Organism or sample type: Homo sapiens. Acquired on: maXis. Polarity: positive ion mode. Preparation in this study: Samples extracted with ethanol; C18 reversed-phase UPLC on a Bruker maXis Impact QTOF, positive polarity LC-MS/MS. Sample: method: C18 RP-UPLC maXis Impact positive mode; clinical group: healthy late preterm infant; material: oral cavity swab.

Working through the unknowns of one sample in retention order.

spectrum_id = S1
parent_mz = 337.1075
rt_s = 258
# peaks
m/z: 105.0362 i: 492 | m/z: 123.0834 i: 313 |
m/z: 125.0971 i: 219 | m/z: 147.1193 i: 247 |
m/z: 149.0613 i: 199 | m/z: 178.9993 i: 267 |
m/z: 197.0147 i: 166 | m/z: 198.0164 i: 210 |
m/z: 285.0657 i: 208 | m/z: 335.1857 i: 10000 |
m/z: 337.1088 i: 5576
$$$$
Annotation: Tentative composition C18H18NaO5+. A better scan would help confirm this. Much of the strong signal is not assigned to this ion.

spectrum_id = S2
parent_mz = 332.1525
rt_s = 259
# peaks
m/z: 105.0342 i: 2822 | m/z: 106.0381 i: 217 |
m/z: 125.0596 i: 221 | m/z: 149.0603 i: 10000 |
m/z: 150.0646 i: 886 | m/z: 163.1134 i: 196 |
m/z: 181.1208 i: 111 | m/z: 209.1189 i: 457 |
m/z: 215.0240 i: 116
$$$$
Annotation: Likely Diethylene glycol dibenzoate, O=C(OCCOCCOC(=O)c1ccccc1)c1ccccc1 (C18H18O5, [M+NH4]+). A better scan would help confirm this. Confidence 0.80.
Peak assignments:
- 209.1189 C12H17O3+
- 149.0603 C9H9O2+ (*CCOC(=O)c1ccccc1)
- 105.0342 C7H5O+ benzoyl
Possible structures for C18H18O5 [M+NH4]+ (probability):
- Diethylene glycol dibenzoate, O=C(OCCOCCOC(=O)c1ccccc1)c1ccccc1, p=80%
- none of these, p=20%

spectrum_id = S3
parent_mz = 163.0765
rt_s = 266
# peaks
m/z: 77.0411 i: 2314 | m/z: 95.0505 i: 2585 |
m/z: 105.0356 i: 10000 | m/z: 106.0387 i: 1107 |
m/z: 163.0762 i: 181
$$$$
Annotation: Tentative composition C10H11O2+. A better scan would help confirm this. Much of the strong signal is not assigned to this ion.

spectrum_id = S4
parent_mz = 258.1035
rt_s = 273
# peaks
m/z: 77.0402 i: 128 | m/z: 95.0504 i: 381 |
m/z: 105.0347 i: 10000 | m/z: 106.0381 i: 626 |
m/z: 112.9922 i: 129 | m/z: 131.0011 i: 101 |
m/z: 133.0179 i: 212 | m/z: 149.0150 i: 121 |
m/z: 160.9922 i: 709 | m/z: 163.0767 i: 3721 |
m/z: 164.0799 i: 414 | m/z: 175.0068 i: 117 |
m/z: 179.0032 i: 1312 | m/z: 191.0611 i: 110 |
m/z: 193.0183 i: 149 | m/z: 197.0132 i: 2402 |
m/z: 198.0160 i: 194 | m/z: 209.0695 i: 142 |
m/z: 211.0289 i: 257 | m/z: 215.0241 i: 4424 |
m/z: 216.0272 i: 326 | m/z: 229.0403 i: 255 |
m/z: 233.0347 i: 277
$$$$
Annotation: Reads as calcium adduct ion (CaC10H20NO4+). Confidence 0.52.

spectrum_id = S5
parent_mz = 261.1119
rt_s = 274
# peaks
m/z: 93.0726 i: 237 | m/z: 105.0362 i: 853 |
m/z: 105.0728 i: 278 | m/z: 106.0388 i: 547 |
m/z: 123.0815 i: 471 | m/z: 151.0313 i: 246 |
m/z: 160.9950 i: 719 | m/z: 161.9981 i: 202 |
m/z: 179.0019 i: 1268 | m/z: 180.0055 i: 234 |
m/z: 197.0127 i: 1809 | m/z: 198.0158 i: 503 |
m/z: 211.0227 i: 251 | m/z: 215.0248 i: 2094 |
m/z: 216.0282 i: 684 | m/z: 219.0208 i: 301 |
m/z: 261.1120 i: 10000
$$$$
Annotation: Tentative composition C13H18NaO4+. This ion alone may not settle the call.

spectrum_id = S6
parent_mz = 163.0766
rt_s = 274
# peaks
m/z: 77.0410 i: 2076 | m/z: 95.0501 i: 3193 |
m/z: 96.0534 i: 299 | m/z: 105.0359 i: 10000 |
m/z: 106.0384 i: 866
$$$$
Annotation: The ion is C10H11O2+. A better scan would help confirm this. Much of the strong signal is not assigned to this ion.

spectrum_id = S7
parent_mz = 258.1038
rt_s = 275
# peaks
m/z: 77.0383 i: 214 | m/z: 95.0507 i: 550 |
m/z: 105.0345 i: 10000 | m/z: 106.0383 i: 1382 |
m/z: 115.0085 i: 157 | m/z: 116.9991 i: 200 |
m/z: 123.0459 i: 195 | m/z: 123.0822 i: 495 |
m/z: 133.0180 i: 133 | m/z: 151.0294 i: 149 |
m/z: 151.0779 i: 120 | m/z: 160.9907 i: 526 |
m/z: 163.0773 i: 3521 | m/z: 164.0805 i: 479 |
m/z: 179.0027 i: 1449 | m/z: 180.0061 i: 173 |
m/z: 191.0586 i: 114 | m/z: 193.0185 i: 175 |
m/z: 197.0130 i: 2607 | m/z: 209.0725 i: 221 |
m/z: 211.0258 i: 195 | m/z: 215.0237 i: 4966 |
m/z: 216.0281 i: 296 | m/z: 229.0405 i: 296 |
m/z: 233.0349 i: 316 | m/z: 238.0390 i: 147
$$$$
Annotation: Reads as calcium adduct ion (CaC10H20NO4+). Confidence 0.52.

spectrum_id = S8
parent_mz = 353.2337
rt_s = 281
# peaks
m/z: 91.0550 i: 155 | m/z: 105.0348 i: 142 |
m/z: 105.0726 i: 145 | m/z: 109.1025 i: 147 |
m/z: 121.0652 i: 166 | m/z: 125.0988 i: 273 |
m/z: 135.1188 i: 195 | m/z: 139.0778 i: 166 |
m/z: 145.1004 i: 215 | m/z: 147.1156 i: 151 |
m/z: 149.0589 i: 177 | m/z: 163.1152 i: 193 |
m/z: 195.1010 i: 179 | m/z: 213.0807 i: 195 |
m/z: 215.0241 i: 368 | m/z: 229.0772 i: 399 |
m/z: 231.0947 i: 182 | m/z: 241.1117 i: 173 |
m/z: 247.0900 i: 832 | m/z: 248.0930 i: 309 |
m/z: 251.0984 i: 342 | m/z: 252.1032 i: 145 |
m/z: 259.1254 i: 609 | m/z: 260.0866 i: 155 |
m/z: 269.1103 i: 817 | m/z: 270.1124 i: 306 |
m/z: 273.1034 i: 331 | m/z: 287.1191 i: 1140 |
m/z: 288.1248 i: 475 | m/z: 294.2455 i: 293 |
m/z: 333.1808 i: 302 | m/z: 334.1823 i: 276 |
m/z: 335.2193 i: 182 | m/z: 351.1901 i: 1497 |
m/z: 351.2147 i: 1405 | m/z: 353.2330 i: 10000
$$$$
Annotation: Tentative composition C20H33O5+. A better scan would help confirm this.
